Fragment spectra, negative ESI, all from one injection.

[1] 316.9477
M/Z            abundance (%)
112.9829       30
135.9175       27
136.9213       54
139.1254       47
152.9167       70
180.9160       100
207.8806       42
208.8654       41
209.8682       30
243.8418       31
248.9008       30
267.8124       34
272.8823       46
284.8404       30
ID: Unknown. The spectrum may be mixed. Observed at 0.4 min. Collision energy 15.

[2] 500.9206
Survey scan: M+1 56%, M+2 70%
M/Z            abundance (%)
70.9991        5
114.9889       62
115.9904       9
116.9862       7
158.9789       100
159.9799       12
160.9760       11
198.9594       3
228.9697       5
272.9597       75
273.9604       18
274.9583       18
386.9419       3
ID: Reads as inorganic or metal-containing ion. Observed at 0.6 min. Collision energy 15.

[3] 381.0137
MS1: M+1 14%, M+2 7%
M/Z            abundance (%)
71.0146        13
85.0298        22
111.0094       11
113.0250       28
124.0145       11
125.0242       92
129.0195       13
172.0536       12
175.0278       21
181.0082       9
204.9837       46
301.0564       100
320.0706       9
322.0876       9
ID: Mass differences fit SO3 to 301.0564, C6H8O6 to 204.9837. Tentative composition C12H13O12S-. Observed at 0.9 min. Collision energy 15.

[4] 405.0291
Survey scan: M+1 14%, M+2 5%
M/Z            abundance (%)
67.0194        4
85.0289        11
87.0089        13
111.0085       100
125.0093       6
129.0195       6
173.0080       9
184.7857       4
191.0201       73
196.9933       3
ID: Tentative formulas, best first: C10H17N2O11S2-, score 0.13. Observed at 1.0 min. Collision energy 15.

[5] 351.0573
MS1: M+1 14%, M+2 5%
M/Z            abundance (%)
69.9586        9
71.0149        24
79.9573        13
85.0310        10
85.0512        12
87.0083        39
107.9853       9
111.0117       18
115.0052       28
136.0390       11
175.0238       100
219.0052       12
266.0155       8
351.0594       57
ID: Mass differences fit C6H8O6 to 175.0238. Fragments: 175.0238 C6H7O6-, 115.0052 C4H3O4-, 87.0083 C3H3O3-, 71.0149 C3H3O2-. Tentative composition C12H15O12-. Observed at 1.0 min. Collision energy 15.

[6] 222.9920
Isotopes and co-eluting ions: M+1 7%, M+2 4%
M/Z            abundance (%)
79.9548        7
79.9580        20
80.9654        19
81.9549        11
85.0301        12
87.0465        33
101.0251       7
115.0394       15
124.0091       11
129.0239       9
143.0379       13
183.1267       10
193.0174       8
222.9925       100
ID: Tentative composition C6H7O7S-. Observed at 1.1 min. Collision energy 15.

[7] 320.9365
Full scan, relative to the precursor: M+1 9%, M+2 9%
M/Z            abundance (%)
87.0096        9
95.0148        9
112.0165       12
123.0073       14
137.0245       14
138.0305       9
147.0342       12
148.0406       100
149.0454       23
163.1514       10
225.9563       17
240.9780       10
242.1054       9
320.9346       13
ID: No annotation. Observed at 1.2 min. Collision energy 15.

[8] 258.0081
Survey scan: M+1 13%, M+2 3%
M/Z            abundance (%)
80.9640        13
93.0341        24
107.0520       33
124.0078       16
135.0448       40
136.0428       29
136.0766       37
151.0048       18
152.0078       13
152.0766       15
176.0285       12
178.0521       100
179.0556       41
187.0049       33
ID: Mass differences fit SO3 to 178.0521. Fragment formulas: 178.0521 C9H8NO3-, 135.0448 C8H7O2-, 93.0341 C6H5O-. Tentative composition C9H8NO6S-. Much of the strong signal is not assigned to this ion. Observed at 1.4 min. Collision energy 15.

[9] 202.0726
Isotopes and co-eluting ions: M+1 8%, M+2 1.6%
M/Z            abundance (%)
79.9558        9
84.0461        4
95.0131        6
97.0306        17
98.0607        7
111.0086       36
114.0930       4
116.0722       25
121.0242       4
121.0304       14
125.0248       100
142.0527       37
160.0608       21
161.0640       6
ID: Mass differences fit C2H2O to 160.0608, C2H4O2 to 142.0527, C3H2O3 to 116.0722, C3H9NO2 to 111.0086. Main product ions: 160.0608 C6H10NO4-, 125.0248 C6H5O3-, 121.0304 C7H5O2-, 116.0722 C5H10NO2-, 111.0086 C5H3O3-, 97.0306 C5H5O2-. Tentative composition C8H12NO5-. Observed at 1.4 min. Collision energy 15.

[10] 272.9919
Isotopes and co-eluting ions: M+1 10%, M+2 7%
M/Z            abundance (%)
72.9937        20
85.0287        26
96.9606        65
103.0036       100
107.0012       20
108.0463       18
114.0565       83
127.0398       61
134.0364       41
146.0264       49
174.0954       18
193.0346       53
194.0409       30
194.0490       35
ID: Mass differences fit SO3 to 193.0346, C6H8O6 to 96.9606. Fragments: 193.0346 C6H9O7-, 103.0036 C3H3O4-, 96.9606 HO4S-, 85.0287 C4H5O2-, 72.9937 C2HO3-. Tentative composition C6H9O10S-. Much of the strong signal is not assigned to this ion. Observed at 1.5 min. Collision energy 15.

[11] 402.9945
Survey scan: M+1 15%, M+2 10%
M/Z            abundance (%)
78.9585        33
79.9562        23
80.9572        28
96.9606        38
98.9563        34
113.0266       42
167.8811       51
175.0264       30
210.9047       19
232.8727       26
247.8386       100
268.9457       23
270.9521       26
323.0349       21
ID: Mass differences fit C5H8O4 to 270.9521. The ion is C12H12NaO12S-. Another ion of the same compound would help confirm this. Much of the strong signal is not assigned to this ion. Observed at 1.5 min. Collision energy 15.

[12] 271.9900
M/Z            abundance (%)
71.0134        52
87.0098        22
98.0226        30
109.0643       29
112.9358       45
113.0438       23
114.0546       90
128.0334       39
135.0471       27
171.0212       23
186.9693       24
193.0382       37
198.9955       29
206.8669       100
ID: No confident match or formula. Observed at 1.6 min. Collision energy 15.

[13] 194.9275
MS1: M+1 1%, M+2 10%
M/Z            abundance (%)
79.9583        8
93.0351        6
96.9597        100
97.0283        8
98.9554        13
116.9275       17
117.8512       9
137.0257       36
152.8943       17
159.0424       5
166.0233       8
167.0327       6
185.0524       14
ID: Reads as inorganic or metal-containing ion. Observed at 1.7 min. Collision energy 15.

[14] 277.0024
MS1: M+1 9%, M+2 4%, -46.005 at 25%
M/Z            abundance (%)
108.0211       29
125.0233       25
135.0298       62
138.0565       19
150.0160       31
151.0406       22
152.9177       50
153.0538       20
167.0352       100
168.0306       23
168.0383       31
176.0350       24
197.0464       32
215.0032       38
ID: Mass differences fit SO3 to 197.0464. Tentative composition C9H9O8S-. Observed at 1.7 min. Collision energy 15.

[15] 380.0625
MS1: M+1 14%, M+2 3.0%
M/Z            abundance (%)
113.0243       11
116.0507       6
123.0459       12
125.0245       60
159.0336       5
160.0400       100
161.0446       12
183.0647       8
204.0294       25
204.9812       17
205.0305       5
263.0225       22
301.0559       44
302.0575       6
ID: Mass differences fit C6H8O6 to 204.0294. Likely formula C16H15NO10 ([M-H]-, ion C16H14NO10-). A better scan would help confirm this. Observed at 1.8 min. Collision energy 15.

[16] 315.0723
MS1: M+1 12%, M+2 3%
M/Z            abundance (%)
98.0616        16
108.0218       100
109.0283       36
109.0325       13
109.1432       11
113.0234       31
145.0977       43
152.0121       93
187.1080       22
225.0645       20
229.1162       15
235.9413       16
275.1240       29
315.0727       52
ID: Fragments: 113.0234 C5H5O3-, 109.0283 C6H5O2-. [M-H]- of C13H16O9; a weak lead is gentisic acid 5-O-beta-glucoside, O=C(O)c1cc(OC2OC(CO)C(O)C(O)C2O)ccc1O or something close to it. Observed at 1.8 min. Collision energy 15.
Structure candidates for C13H16O9 [M-H]-, most likely first: gentisic acid 5-O-beta-glucoside, O=C(O)c1cc(OC2OC(CO)C(O)C(O)C2O)ccc1O: 0.31; 2,3-dihydroxybenzoic acid 3-O-glucoside, O=C(O)c1cccc(OC2OC(CO)C(O)C(O)C2O)c1O: 0.08; 2,5-dihydroxybenzoic acid 2-O-glucoside, O=C(O)c1cc(O)ccc1OC1OC(CO)C(O)C(O)C1O: 0.06; Protocatechuic acid 4-O-beta-glucoside, O=C(O)c1ccc(OC2OC(CO)C(O)C(O)C2O)c(O)c1: 0.05; none of these: 0.50

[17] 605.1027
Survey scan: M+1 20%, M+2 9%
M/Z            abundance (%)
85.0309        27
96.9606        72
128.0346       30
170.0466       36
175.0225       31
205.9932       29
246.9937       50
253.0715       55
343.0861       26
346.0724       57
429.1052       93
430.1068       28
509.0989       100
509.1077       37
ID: No annotation. Observed at 1.9 min. Collision energy 15.

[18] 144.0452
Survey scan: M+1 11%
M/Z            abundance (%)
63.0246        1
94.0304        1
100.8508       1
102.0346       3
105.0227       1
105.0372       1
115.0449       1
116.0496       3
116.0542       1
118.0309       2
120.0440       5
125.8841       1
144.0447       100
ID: Mass differences fit CO to 116.0496, C2H2O to 102.0346. Assigned ions: 116.0496 C8H6N-, 102.0346 C7H4N-. Likely formula C9H7NO ([M-H]-, ion C9H6NO-). Observed at 2.1 min. Collision energy 15.

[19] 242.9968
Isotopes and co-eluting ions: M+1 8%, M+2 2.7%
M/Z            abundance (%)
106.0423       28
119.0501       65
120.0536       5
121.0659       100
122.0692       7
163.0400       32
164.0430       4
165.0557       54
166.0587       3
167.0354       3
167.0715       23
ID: Mass differences fit SO3 to 163.0400. Peaks explained: 163.0400 C9H7O3-, 119.0501 C8H7O-. Likely formula C9H8O6S ([M-H]-, ion C9H7O6S-). Much of the strong signal is not assigned to this ion. Observed at 2.1 min. Collision energy 15.

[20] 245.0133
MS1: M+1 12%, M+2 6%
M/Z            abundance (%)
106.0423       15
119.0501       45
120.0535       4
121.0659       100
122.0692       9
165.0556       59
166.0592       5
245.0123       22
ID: Mass differences fit SO3 to 165.0556. Assigned ions: 165.0556 C9H9O3-, 121.0659 C8H9O-, 119.0501 C8H7O-. [M-H]- of C9H10O6S, probably 3-(3-Hydroxyphenyl)propionic acid sulfate, O=C(O)CCc1cccc(OS(=O)(=O)O)c1. Observed at 2.2 min. Collision energy 15.
Structure candidates for C9H10O6S [M-H]-, most likely first: 3-(3-Hydroxyphenyl)propionic acid sulfate, O=C(O)CCc1cccc(OS(=O)(=O)O)c1: 0.82; none of these: 0.18

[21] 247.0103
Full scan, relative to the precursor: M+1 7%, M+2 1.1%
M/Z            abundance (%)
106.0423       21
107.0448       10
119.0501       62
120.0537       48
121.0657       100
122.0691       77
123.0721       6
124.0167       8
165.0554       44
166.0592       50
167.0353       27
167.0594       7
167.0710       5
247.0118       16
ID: Tentatively 3-(3-Hydroxyphenyl)propionic acid sulfate, O=C(O)CCc1cccc(OS(=O)(=O)O)c1 (C9H10O6S, [M-H]-). The selected precursor is its M+2 isotope peak. Observed at 2.2 min. Collision energy 15.

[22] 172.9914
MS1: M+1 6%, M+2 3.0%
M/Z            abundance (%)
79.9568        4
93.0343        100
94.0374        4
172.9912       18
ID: Mass differences fit SO3 to 93.0343. Likely formula C6H6O4S ([M-H]-, ion C6H5O4S-). A better scan would help confirm this. Observed at 2.2 min. Collision energy 15.
Structure candidates for C6H6O4S [M-H]-, most likely first: Phenylsulfate, O=S(=O)(O)Oc1ccccc1: 0.31; O-phenolsulfonic acid, O=S(=O)(O)c1ccccc1O: 0.03; none of these: 0.66

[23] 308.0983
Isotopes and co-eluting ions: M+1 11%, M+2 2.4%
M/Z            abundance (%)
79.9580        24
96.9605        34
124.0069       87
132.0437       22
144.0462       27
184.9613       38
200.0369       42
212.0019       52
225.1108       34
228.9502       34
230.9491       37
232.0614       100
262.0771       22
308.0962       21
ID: Tentative formulas, best first: C15H18NO4S-, score 0.09. Observed at 2.3 min. Collision energy 15.

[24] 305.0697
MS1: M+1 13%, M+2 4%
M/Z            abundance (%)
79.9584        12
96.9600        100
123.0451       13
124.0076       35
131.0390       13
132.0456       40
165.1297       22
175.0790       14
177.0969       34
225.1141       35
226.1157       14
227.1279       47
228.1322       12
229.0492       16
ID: Mass differences fit SO3 to 225.1141. The ion is C12H17O7S-. A better scan would help confirm this. Observed at 2.3 min. Collision energy 15.

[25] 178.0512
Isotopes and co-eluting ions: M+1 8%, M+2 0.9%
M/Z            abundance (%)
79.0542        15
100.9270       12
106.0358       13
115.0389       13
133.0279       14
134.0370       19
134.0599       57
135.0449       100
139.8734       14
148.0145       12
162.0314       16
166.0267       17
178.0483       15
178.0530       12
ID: Mass differences fit HNCO to 135.0449. Peaks explained: 135.0449 C8H7O2-, 134.0599 C8H8NO-, 79.0542 C6H7-. Likely formula C9H9NO3 ([M-H]-, ion C9H8NO3-). Observed at 2.3 min. Collision energy 15.
Structure candidates for C9H9NO3 [M-H]-, most likely first: 3-(3,4-dihydroxyphenyl)prop-2-enamide, NC(=O)C=Cc1ccc(O)c(O)c1: 0.16; 3-(2,5-dihydroxyphenyl)prop-2-enamide, NC(=O)C=Cc1cc(O)ccc1O: 0.04; none of these: 0.80

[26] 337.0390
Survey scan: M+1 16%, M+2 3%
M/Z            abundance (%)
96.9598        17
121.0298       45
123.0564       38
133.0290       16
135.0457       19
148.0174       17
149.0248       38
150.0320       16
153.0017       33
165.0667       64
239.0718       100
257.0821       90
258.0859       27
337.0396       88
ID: Mass differences fit SO3 to 257.0821. Peaks explained: 257.0821 C15H13O4-, 239.0718 C15H11O3-. Tentative composition C15H13O7S-. Observed at 2.4 min. Collision energy 15.

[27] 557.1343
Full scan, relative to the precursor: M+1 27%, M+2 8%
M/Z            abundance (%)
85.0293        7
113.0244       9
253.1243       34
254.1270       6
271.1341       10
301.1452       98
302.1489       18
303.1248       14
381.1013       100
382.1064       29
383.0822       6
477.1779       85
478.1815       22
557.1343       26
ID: Mass differences fit SO3 to 477.1779, C6H8O6 to 381.1013. Assigned ions: 477.1779 C24H29O10-, 301.1452 C18H21O4-, 253.1243 C17H17O2-. Tentative composition C24H29O13S-. Observed at 2.5 min. Collision energy 15.
Structure candidates for C24H30O13S [M-H]-, most likely first: CC(Cc1ccc(O)c(O)c1)C(C)Cc1ccc(OS(=O)(=O)O)c(OC2OC(C(=O)O)C(O)C(O)C2O)c1: 0.09; CC(Cc1ccc(O)c(OC2OC(C(=O)O)C(O)C(O)C2O)c1)C(C)Cc1ccc(O)c(OS(=O)(=O)O)c1: 0.06; CC(Cc1ccc(OS(=O)(=O)O)c(O)c1)C(C)Cc1ccc(O)c(OC2OC(C(=O)O)C(O)C(O)C2O)c1: 0.06; CC(Cc1ccc(O)c(O)c1)C(C)Cc1ccc(OC2OC(C(=O)O)C(O)C(O)C2O)c(OS(=O)(=O)O)c1: 0.04; CC(Cc1ccc(OC2OC(C(=O)O)C(O)C(O)C2O)c(O)c1)C(C)Cc1ccc(OS(=O)(=O)O)c(O)c1: 0.04; none of these: 0.71

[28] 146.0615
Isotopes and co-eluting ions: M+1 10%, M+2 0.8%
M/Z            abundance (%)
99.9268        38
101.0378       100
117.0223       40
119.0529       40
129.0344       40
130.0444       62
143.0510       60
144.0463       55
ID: Mass differences fit NH3 to 129.0344. Tentative composition C9H8NO-. Much of the strong signal is not assigned to this ion. Observed at 2.5 min. Collision energy 15.

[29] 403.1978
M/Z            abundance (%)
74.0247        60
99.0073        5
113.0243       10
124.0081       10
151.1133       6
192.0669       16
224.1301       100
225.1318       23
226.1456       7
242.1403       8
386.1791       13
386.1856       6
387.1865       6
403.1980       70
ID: Tentative formulas, best first: C20H27N4O5-, score 0.10. Observed at 2.5 min. Collision energy 15.

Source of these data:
MS platform: Waters SYNAPT G2-S
